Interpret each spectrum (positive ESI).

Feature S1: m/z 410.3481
89.0598 , 100
85.1014 , 37 [C6H13+]
229.2165 , 20
393.3215 , 14 [C21H45O6+ loss of NH3]
131.1068 , 10 [C7H15O2+]
133.0860 , 9
177.1124 , 8
87.0442 , 6 [C4H7O2+]
83.0858 , 6 [C6H11+]
147.1017 , 4 [C7H15O3+]
117.0911 , 4
273.2425 , 3
103.0754 , 3
141.1639 , 3
99.1169 , 3
97.1013 , 2
287.2586 , 2
335.2798 , 2
185.1902 , 2
210.1855 , 2
253.1647 , 2
107.0703 , 2
Tentatively 2-[2-[2-[2-(2-undecoxyethoxy)ethoxy]ethoxy]ethoxy]ethanol, CCCCCCCCCCCOCCOCCOCCOCCOCCO or a related isomer (C21H44O6, [M+NH4]+). RT = 638 s

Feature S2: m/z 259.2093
259.2094 , 100 [C15H31OS+ (precursor)]
129.0183 , 21
83.0858 , 12 [C6H11+]
97.1013 , 11 [C7H13+]
77.0059 , 7 [C2H5OS+]
111.1169 , 4 [C8H15+]
87.0265 , 4 [C4H7S+]
95.0856 , 4 [C7H11+]
81.0701 , 3 [C6H9+]
105.0371 , 3 [C4H9OS+]
91.0213 , 3 [C3H7OS+]
85.1013 , 3 [C6H13+]
161.0994 , 3 [C8H17OS+ loss of C7H14]
147.0840 , 3 [C7H15OS+]
109.1013 , 2 [C8H13+]
119.0529 , 2 [C5H11OS+]
101.0421 , 2 [C5H9S+]
133.0685 , 2 [C6H13OS+]
175.1148 , 2 [C9H19OS+ loss of C6H12]
115.0576 , 2 [C6H11S+]
185.0810 , 2
129.0734 , 2 [C7H13S+]
C15H31OS+; most likely C15H30OS as [M+H]+. No structure assigned. A better scan would help confirm this. RT = 636 s

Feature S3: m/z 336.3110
89.0598 , 100
213.1850 , 74
295.2099 , 35
133.0860 , 30
263.2370 , 27
95.0856 , 27 [C7H11+]
245.2268 , 26
90.0631 , 24
291.1781 , 23
81.0701 , 23 [C6H9+]
280.2639 , 22
109.1014 , 22 [C8H13+]
85.1013 , 21 [C6H13+]
151.0967 , 18 [C6H15O4+]
83.0857 , 16 [C6H11+]
97.1014 , 14 [C7H13+]
133.1012 , 14 [C10H13+]
301.2161 , 13
134.0893 , 13
123.1167 , 12 [C9H15+]
107.0854 , 12 [C8H11+]
195.1233 , 12
C18H42NO4+; most likely C18H38O4 as [M+NH4]+. No structure assigned. RT = 627 s

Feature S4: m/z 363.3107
89.0598 , 100
133.0861 , 51
195.1230 , 49 [C8H19O5+]
85.1014 , 36 [C6H13+]
107.0858 , 13 [C8H11+]
81.0701 , 12 [C6H9+]
95.0856 , 11 [C7H11+]
119.0855 , 9 [C9H11+]
177.1123 , 9
159.1170 , 8 [C12H15+]
151.0968 , 8 [C6H15O4+]
121.1012 , 8
93.0699 , 7 [C7H9+]
97.1011 , 7 [C7H13+]
147.1169 , 6 [C11H15+]
363.3102 , 6 [C20H43O5+ (precursor)]
107.0703 , 6 [C4H11O3+]
109.1012 , 6 [C8H13+]
105.0699 , 6 [C8H9+]
123.0805 , 6
85.0649 , 6 [C5H9O+]
109.0649 , 5 [C7H9O+]
Tentatively 3,6,9,12-Tetraoxatetracosan-1-ol, CCCCCCCCCCCCOCCOCCOCCOCCO or a related isomer (C20H42O5, [M+H]+). RT = 645 s.
Candidates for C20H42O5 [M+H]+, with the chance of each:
3,6,9,12-Tetraoxatetracosan-1-ol, CCCCCCCCCCCCOCCOCCOCCOCCO 30%
2-[2-[2-[2-(3-methylundecoxy)ethoxy]ethoxy]ethoxy]ethanol, CCCCCCCCC(C)CCOCCOCCOCCOCCO 3%
other 67%

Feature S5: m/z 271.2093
271.2093 , 100 [C16H31OS+ (precursor)]
95.0856 , 14 [C7H11+]
109.1013 , 11 [C8H13+]
81.0701 , 9 [C6H9+]
83.0857 , 7 [C6H11+]
123.1168 , 6 [C9H15+]
97.1013 , 6 [C7H13+]
77.0059 , 5 [C2H5OS+]
111.1170 , 4 [C8H15+]
221.2268 , 4 [C16H29+ loss of H2OS]
137.1326 , 3 [C10H17+]
147.0841 , 2 [C7H15OS+]
161.0996 , 2 [C8H17OS+]
91.0213 , 2 [C3H7OS+]
125.1326 , 2 [C9H17+]
151.1483 , 2 [C11H19+]
133.0684 , 2 [C6H13OS+]
105.0371 , 2 [C4H9OS+]
107.0858 , 2 [C8H11+]
165.1635 , 2 [C12H21+]
87.0264 , 1 [C4H7S+]
121.1014 , 1
C16H31OS+; most likely C16H30OS as [M+H]+. No structure assigned. RT = 640 s

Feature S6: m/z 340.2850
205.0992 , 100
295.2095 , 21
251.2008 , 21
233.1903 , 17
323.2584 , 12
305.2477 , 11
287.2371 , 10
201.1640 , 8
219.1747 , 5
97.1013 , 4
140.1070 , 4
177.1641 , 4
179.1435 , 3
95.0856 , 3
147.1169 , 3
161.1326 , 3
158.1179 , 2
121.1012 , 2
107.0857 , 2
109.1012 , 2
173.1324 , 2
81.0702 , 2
C20H38NO3+; most likely C20H34O3 as [M+NH4]+. No structure assigned. Much of the strong signal is not assigned to this ion. RT = 640 s

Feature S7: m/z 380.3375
89.0599 , 100
195.1229 , 77 [C8H19O5+]
133.0861 , 51
363.3110 , 46 [C20H43O5+ loss of NH3]
85.1014 , 26 [C6H13+]
380.3332 , 21 [C20H46NO5+ (precursor)]
177.1125 , 13
151.0967 , 9 [C6H15O4+]
107.0704 , 7 [C4H11O3+]
111.1171 , 3
97.1013 , 3
99.1167 , 3
131.1071 , 2
95.0856 , 2
83.0858 , 2
87.0443 , 2
257.2484 , 2
338.2485 , 2
113.1326 , 2
307.2094 , 2
121.1013 , 2
81.0701 , 1
Likely 3,6,9,12-Tetraoxatetracosan-1-ol, CCCCCCCCCCCCOCCOCCOCCOCCO or a close isomer (C20H42O5, [M+NH4]+). RT = 650 s.
Candidates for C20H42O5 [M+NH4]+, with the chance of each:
3,6,9,12-Tetraoxatetracosan-1-ol, CCCCCCCCCCCCOCCOCCOCCOCCO 83%
2-[2-[2-[2-(3-methylundecoxy)ethoxy]ethoxy]ethoxy]ethanol, CCCCCCCCC(C)CCOCCOCCOCCOCCO 6%
other 11%

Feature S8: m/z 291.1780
291.1779 , 100 [C18H27OS+ (precursor)]
89.0599 , 52
217.1048 , 24 [C14H17S+ loss of C4H10O]
151.0967 , 16
203.0891 , 15 [C13H15S+ loss of C5H12O]
189.0734 , 13 [C12H13S+]
85.1014 , 13 [C6H13+]
175.0578 , 13 [C11H11S+]
133.0861 , 11
231.1203 , 9 [C15H19S+ loss of C3H8O]
240.1875 , 6 [C18H24+•]
161.0422 , 5 [C10H9S+]
177.0734 , 5 [C11H13S+]
163.0578 , 4 [C10H11S+]
83.0858 , 4 [C6H11+]
184.1247 , 4
171.1169 , 3 [C13H15+]
191.0893 , 3 [C12H15S+]
219.1204 , 3 [C14H19S+ loss of C4H8O]
273.1644 , 3
107.0704 , 3
97.1013 , 2 [C7H13+]
Ion formula probably C18H27OS+. A better scan would help confirm this. RT = 628 s

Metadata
Source given for the study: environmental samples
Acquired on: Q Exactive
Study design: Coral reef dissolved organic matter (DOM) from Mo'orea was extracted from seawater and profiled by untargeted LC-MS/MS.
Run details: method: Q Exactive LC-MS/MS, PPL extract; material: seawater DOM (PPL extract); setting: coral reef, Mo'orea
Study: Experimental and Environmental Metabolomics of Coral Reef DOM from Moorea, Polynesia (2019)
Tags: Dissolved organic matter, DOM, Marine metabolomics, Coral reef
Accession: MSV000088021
